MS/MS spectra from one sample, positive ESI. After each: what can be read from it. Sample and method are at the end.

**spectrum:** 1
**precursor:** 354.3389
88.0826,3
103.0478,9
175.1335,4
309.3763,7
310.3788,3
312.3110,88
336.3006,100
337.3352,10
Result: Ion formula C22H44NO2+; adduct and structure open. A better scan would help confirm this. Elutes at 10.5 min.

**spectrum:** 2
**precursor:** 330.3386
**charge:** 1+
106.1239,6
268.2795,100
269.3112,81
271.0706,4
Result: Ion formula probably C20H44NO2+. Some main peaks are unassigned, so the spectrum may be mixed. Elutes at 10.5 min.

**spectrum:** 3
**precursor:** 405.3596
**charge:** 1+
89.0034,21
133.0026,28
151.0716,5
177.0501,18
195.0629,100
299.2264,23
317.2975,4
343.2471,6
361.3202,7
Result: Ion formula C23H49O5+; adduct and structure open. A better scan would help confirm this. Some main peaks are unassigned, so the spectrum may be mixed. Elutes at 10.5 min.

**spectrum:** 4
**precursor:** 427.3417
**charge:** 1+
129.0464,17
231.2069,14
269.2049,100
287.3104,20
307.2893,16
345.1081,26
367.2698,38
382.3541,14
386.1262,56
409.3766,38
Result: Ion formula C23H48NaO5+; adduct and structure open. This ion alone may not settle the call. Some main peaks are unassigned, so the spectrum may be mixed. Elutes at 10.5 min.

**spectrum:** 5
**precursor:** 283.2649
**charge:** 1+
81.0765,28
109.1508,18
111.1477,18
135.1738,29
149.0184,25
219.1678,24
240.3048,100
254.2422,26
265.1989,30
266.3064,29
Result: Ion formula probably C18H35O2+. A better scan would help confirm this. Some main peaks are unassigned, so the spectrum may be mixed. Elutes at 10.5 min.

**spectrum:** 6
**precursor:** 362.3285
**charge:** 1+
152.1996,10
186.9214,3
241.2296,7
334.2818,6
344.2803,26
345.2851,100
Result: Ion formula probably C20H44NO4+. A better scan would help confirm this. Elutes at 10.6 min.

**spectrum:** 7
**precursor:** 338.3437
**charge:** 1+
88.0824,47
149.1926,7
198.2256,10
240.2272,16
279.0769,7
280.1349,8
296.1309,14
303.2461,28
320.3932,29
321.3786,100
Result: Ion formula probably C22H44NO+. A better scan would help confirm this. Some main peaks are unassigned, so the spectrum may be mixed. Elutes at 10.6 min.

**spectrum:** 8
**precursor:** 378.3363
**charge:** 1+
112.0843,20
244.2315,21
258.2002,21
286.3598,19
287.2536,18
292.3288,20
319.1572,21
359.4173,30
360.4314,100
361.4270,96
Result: Ion formula probably C22H45NNaO2+. This ion alone may not settle the call. Some main peaks are unassigned, so the spectrum may be mixed. Elutes at 10.6 min.

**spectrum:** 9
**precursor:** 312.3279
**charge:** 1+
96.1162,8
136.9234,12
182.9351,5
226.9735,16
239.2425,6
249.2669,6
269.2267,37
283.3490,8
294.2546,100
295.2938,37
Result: Ion formula probably C20H42NO+. A better scan would help confirm this. Some main peaks are unassigned, so the spectrum may be mixed. Elutes at 10.7 min.

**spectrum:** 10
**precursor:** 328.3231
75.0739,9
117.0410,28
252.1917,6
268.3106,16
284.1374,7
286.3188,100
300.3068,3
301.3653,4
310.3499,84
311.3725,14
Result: Ion formula probably C20H42NO2+. Some main peaks are unassigned, so the spectrum may be mixed. Elutes at 10.7 min.

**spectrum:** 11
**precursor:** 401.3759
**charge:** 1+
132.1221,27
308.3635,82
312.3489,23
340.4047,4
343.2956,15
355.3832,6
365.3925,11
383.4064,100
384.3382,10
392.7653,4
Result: Ion formula probably C23H49N2O3+. A better scan would help confirm this. Elutes at 10.7 min.

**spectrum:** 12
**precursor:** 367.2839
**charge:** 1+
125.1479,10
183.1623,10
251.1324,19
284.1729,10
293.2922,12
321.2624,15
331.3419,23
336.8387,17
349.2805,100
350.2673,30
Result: Ion formula probably C20H40NaO4+. This ion alone may not settle the call. Some main peaks are unassigned, so the spectrum may be mixed. Elutes at 10.7 min.

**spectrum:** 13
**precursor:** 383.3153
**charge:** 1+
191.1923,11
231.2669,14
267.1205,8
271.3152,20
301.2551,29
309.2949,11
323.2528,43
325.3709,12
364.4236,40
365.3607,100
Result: Ion formula C21H44NaO4+; adduct and structure open. This ion alone may not settle the call. Some main peaks are unassigned, so the spectrum may be mixed. Elutes at 10.8 min.

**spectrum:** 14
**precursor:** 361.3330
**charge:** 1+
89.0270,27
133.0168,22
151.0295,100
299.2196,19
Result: Ion formula C21H45O4+; adduct and structure open. A better scan would help confirm this. Some main peaks are unassigned, so the spectrum may be mixed. Elutes at 10.9 min.

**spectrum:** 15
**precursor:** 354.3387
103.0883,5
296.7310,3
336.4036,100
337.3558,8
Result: Ion formula probably C22H44NO2+. A better scan would help confirm this. Some main peaks are unassigned, so the spectrum may be mixed. Elutes at 10.9 min.

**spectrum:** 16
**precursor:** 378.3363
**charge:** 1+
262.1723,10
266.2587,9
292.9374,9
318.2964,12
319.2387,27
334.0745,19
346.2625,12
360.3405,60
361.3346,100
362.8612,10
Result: Ion formula probably C22H45NNaO2+. This ion alone may not settle the call. Some main peaks are unassigned, so the spectrum may be mixed. Elutes at 11.0 min.

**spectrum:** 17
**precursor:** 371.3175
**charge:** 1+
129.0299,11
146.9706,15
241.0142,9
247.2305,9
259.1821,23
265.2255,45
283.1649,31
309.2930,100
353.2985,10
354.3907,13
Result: Ion formula probably C22H43O4+. A better scan would help confirm this. Some main peaks are unassigned, so the spectrum may be mixed. Elutes at 11.0 min.

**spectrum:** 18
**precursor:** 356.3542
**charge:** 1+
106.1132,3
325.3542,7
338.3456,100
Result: Ion formula probably C22H46NO2+. Elutes at 11.0 min.

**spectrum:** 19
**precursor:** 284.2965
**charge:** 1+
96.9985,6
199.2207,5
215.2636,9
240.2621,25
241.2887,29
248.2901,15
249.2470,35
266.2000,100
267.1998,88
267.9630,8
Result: Ion formula probably C18H38NO+. Some main peaks are unassigned, so the spectrum may be mixed. Elutes at 11.1 min.

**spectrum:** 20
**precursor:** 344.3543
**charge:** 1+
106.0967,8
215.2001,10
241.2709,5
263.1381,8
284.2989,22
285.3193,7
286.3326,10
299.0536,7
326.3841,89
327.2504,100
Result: Ion formula probably C21H46NO2+. Some main peaks are unassigned, so the spectrum may be mixed. Elutes at 11.1 min.

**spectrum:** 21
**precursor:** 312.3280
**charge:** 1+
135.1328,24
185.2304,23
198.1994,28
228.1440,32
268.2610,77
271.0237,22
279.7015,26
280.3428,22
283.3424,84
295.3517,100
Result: Ion formula probably C20H42NO+. A better scan would help confirm this. Some main peaks are unassigned, so the spectrum may be mixed. Elutes at 11.1 min.

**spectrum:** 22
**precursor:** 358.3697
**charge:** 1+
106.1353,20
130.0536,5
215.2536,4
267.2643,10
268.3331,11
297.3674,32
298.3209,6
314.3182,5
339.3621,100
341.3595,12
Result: Ion formula probably C22H48NO2+. Elutes at 11.1 min.

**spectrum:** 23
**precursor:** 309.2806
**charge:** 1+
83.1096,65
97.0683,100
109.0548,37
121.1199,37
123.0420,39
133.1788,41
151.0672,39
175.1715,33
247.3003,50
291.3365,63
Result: Ion formula probably C20H37O2+. Some main peaks are unassigned, so the spectrum may be mixed. Elutes at 11.1 min.

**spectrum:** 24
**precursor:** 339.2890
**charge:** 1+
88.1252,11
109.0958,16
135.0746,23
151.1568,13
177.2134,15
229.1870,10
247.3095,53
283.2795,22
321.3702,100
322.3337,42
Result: Ion formula probably C19H40NaO3+. This ion alone may not settle the call. Some main peaks are unassigned, so the spectrum may be mixed. Elutes at 11.2 min.

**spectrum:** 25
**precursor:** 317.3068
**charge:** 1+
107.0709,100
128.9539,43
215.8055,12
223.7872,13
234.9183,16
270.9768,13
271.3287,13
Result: Ion formula probably C19H41O3+. Elutes at 11.2 min.

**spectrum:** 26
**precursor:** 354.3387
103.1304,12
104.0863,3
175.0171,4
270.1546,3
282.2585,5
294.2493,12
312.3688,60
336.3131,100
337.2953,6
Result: Ion formula C22H44NO2+; adduct and structure open. A better scan would help confirm this. Some main peaks are unassigned, so the spectrum may be mixed. Elutes at 11.2 min.

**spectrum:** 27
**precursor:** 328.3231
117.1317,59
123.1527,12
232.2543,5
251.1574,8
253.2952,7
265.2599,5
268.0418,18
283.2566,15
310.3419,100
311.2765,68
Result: Ion formula probably C20H42NO2+. Some main peaks are unassigned, so the spectrum may be mixed. Elutes at 11.2 min.

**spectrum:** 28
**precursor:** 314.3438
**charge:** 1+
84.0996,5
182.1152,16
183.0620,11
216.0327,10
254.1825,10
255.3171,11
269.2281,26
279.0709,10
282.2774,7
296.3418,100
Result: Ion formula probably C20H44NO+. A better scan would help confirm this. Some main peaks are unassigned, so the spectrum may be mixed. Elutes at 11.3 min.

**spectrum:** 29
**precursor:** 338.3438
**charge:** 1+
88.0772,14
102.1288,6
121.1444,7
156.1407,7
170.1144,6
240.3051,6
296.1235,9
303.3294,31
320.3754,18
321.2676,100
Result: Ion formula probably C22H44NO+. A better scan would help confirm this. Some main peaks are unassigned, so the spectrum may be mixed. Elutes at 11.3 min.

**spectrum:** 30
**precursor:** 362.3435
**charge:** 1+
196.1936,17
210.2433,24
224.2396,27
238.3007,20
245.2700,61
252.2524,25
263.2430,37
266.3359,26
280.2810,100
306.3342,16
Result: Ion formula probably C24H44NO+. Some main peaks are unassigned, so the spectrum may be mixed. Elutes at 11.4 min.

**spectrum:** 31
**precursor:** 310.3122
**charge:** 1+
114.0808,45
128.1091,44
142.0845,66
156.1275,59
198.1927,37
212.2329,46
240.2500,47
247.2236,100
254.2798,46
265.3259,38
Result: Ion formula probably C20H40NO+. A better scan would help confirm this. Some main peaks are unassigned, so the spectrum may be mixed. Elutes at 11.4 min.

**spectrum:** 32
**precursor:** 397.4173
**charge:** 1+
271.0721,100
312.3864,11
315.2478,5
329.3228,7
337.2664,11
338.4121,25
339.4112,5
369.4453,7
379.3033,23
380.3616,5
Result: Ion formula probably C25H53N2O+. A better scan would help confirm this. Some main peaks are unassigned, so the spectrum may be mixed. Elutes at 11.5 min.

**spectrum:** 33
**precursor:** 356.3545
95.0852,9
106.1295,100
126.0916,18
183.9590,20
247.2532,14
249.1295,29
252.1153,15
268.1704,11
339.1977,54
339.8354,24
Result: Ion formula probably C22H46NO2+. Some main peaks are unassigned, so the spectrum may be mixed. Elutes at 11.5 min.

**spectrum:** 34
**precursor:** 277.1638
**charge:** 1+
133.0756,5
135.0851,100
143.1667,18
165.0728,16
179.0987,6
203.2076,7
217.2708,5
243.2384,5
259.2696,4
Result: Ion formula probably C17H25OS+. This ion alone may not settle the call. Estimated probability 0.75. Elutes at 11.5 min.
Peak formulas, by exact mass: 135.0851: C6H15OS+

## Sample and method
Organism: Homo sapiens
Instrument: LTQ Orbitrap Velos
Material: cells
Treatment: viral protein M plasmid
Time: 48 h
Strain: HEK293T
Title: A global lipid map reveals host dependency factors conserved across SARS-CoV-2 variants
